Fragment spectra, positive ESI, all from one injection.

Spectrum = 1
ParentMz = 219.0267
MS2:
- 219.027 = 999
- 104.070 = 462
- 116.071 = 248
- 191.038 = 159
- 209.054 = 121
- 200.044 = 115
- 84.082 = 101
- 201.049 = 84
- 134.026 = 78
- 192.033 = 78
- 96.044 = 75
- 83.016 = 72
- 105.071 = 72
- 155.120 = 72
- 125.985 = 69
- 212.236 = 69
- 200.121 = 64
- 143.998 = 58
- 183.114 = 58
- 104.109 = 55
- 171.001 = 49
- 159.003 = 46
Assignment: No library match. No confident formula. Observed at 0.3 min.

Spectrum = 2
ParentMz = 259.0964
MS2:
- 259.096 = 999 (precursor)
- 229.051 = 216 (C13H9O4+)
- 205.047 = 87 (C11H9O4+)
- 227.073 = 83
- 244.073 = 48
- 217.048 = 45 (C12H9O4+)
- 213.056 = 33 (C13H9O3+)
- 231.106 = 32
- 243.060 = 29
- 189.058 = 28
- 226.062 = 23
- 228.080 = 23
- 201.057 = 22
- 217.082 = 22
- 202.061 = 20
- 113.897 = 17
- 203.043 = 17
- 159.029 = 16
- 145.062 = 15
- 217.014 = 15
- 173.059 = 14 (C11H9O2+)
- 231.069 = 14
Assignment: Composition C15H15O4+; not identified further. A better scan would help confirm this. Observed at 0.3 min.
Ranked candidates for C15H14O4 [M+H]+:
- 5-Methoxyseselin, COc1cc2c(c3oc(=O)ccc13)C=CC(C)(C)O2, p=6%
- Xanthoxyletin, COc1c2c(cc3oc(=O)ccc13)OC(C)(C)C=C2, p=4%
- other, p=90%

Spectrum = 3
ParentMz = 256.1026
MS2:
- 203.055 = 999 (C8H11O6+)
- 229.050 = 759
- 129.019 = 370 (C5H5O4+)
- 157.011 = 320 (C6H5O5+)
- 157.048 = 300 (C7H9O4+)
- 217.049 = 261
- 175.059 = 252 (C7H11O5+)
- 201.050 = 190
- 227.066 = 157
- 189.055 = 151
- 231.069 = 139
- 244.075 = 136
- 213.048 = 125
- 205.053 = 119
- 175.017 = 113
- 221.019 = 92
- 129.055 = 89 (C6H9O3+)
- 124.039 = 83
- 131.980 = 83
- 204.019 = 83
- 78.053 = 80
- 146.037 = 80
Assignment: Ion C8H18NO8+, likely [M+NH4]+ of C8H14O8; structure open. A better scan would help confirm this. Observed at 0.3 min.
Ranked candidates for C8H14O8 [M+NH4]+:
- 6-ethoxy-2,3,4,5-tetrahydroxy-6-oxohexanoic acid, CCOC(=O)C(O)C(O)C(O)C(O)C(=O)O, p=28%
- other, p=72%

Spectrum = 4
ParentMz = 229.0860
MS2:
- 229.085 = 999 (precursor)
- 175.039 = 117 (C10H7O3+)
- 213.053 = 53 (C13H9O3+)
- 187.042 = 43
- 214.063 = 37
- 159.042 = 28
- 211.071 = 23
- 131.048 = 16 (C9H7O+)
- 159.967 = 15
- 187.073 = 15
- 131.975 = 13
- 184.053 = 13
- 160.049 = 12
- 147.043 = 10 (C9H7O2+)
- 141.957 = 9
- 201.053 = 9 (C12H9O3+)
- 163.979 = 9
- 150.084 = 9
- 185.061 = 8 (C12H9O2+)
- 194.015 = 8
- 200.055 = 8
- 128.066 = 8
Assignment: Ion C14H13O3+, likely [M+H]+ of C14H12O3; structure open. Class: Coumarins and derivatives. A better scan would help confirm this. Observed at 0.4 min.
Ranked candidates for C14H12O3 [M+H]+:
- Seselin, CC1(C)C=Cc2c(ccc3ccc(=O)oc23)O1, p=8%
- angenomalin, C=C(C)C1Cc2c(ccc3ccc(=O)oc23)O1, p=7%
- other, p=85%

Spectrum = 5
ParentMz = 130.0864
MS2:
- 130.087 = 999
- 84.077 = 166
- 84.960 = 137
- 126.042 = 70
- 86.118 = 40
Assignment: Composition C6H12NO2+; not identified further. Observed at 0.4 min.

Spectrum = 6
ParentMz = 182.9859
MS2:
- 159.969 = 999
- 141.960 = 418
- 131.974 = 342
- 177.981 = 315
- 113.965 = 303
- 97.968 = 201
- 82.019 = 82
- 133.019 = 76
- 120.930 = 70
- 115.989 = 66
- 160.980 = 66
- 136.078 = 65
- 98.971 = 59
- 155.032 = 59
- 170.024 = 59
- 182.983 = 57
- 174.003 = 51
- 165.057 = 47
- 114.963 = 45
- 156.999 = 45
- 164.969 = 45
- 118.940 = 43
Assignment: Likely inorganic or metal-containing ion. Observed at 0.4 min.

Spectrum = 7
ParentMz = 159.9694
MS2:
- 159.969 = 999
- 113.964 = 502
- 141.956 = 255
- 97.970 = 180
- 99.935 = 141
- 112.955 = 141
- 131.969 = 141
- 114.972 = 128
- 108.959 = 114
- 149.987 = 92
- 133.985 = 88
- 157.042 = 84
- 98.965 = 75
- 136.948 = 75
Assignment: Best ion formula, uncertain: C4H2NO4S+. The call may need more than this one scan. Observed at 0.4 min.

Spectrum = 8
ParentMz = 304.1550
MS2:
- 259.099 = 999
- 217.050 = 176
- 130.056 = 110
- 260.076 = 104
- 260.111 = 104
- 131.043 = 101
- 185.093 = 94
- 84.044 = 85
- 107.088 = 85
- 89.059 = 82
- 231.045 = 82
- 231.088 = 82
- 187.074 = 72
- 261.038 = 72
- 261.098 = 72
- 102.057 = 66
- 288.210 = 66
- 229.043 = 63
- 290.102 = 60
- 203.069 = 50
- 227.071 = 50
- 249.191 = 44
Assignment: Composition C17H22NO4+; not identified further. A better scan would help confirm this. Observed at 0.4 min.

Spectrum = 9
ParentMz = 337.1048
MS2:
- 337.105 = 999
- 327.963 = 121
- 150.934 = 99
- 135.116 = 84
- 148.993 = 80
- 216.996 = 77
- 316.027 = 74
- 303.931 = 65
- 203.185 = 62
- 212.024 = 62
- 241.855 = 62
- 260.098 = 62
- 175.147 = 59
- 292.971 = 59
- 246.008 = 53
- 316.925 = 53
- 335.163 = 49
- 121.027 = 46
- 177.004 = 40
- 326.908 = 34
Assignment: Best ion formula, uncertain: C18H18NaO5+. Another ion of the same compound would help confirm this. Observed at 0.5 min.

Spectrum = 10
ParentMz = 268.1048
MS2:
- 136.063 = 999
- 85.027 = 331
- 268.103 = 263 (precursor)
- 163.062 = 243 (C7H7N4O+)
- 145.049 = 229
- 264.975 = 125
- 218.981 = 116
- 246.832 = 105
- 127.036 = 102
- 245.019 = 102
- 167.148 = 93
- 245.060 = 82
- 181.073 = 79 (C7H9N4O2+)
- 215.023 = 74
- 266.026 = 65
- 234.879 = 62
- 91.038 = 54
- 250.976 = 54
- 221.974 = 37
Assignment: [M+H]+ of C10H13N5O4; a weak lead is Adenosine, Nc1ncnc2c1ncn2C1OC(CO)C(O)C1O or something close to it. Observed at 0.5 min.
Ranked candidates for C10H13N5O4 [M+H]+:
- Adenosine, Nc1ncnc2c1ncn2C1OC(CO)C(O)C1O, p=49%
- other, p=51%

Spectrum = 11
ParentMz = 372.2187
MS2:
- 327.158 = 999 (C20H23O4+)
- 328.161 = 246
- 297.111 = 151
- 259.091 = 144
- 271.986 = 140
- 347.033 = 132
- 286.935 = 129
- 272.953 = 106
- 129.041 = 102
- 315.853 = 98
- 283.037 = 95
- 271.102 = 91
- 287.126 = 91 (C17H19O4+)
- 301.003 = 91
- 228.997 = 87
- 286.108 = 83 (C16H16NO4+)
- 167.090 = 79
- 201.007 = 79
- 239.082 = 79
- 288.954 = 76
- 150.059 = 72
- 164.924 = 68
Assignment: Best ion formula, uncertain: C22H30NO4+. A better scan would help confirm this. Observed at 0.6 min.

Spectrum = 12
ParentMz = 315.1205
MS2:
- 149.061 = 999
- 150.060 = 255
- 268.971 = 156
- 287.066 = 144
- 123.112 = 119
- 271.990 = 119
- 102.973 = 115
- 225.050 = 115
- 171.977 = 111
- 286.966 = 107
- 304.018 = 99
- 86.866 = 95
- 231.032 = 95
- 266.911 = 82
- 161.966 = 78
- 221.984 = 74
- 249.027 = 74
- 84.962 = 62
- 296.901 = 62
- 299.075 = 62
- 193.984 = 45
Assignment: Best ion formula, uncertain: C18H19O5+. A better scan would help confirm this. Much of the strong signal is not assigned to this ion. Observed at 0.7 min.

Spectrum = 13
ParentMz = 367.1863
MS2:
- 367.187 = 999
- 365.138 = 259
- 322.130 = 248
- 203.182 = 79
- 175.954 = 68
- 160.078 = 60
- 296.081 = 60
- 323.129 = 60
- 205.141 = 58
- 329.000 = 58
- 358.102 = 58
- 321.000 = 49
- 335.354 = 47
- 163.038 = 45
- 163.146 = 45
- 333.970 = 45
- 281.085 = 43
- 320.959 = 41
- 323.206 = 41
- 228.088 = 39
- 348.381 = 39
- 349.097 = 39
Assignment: Composition C18H27N2O6+; not identified further. A better scan would help confirm this. Observed at 0.7 min.

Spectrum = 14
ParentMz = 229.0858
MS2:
- 229.086 = 999 (precursor)
- 175.040 = 199 (C10H7O3+)
- 214.060 = 61
- 201.055 = 48 (C12H9O3+)
- 187.037 = 46 (C11H7O3+)
- 211.074 = 29 (C14H11O2+)
- 159.044 = 25 (C10H7O2+)
- 181.953 = 24
- 187.072 = 23
- 173.097 = 19 (C12H13O+)
- 183.080 = 19 (C13H11O+)
- 202.098 = 19
- 115.052 = 18
- 114.974 = 17
- 147.042 = 17
- 131.051 = 16
- 162.976 = 14
- 213.050 = 14
- 131.082 = 14
- 173.057 = 14
- 176.042 = 14
- 201.033 = 12
Assignment: Ion C14H13O3+, likely [M+H]+ of C14H12O3; structure open. Class: Coumarins and derivatives. A better scan would help confirm this. Observed at 0.9 min.
Ranked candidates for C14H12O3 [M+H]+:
- Seselin, CC1(C)C=Cc2c(ccc3ccc(=O)oc23)O1, p=8%
- angenomalin, C=C(C)C1Cc2c(ccc3ccc(=O)oc23)O1, p=7%
- other, p=85%

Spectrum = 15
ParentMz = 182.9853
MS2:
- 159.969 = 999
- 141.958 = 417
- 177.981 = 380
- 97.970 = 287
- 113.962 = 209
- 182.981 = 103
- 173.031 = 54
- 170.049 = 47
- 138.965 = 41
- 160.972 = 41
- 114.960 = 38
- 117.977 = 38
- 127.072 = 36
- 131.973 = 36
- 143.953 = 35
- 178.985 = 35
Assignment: Likely inorganic or metal-containing ion. Observed at 1.0 min.

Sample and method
Species: Citrus sinensis
MS platform: maXis 4G
Preparation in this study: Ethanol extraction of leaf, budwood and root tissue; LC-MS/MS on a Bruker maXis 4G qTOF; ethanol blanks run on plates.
Health: Sick
Strain: Hamlin scion
Setting: orchard grove
Disease rating: 3.5
Material: Leaf
Genotype: rootstock Swingle
Extract: ethanol
Study: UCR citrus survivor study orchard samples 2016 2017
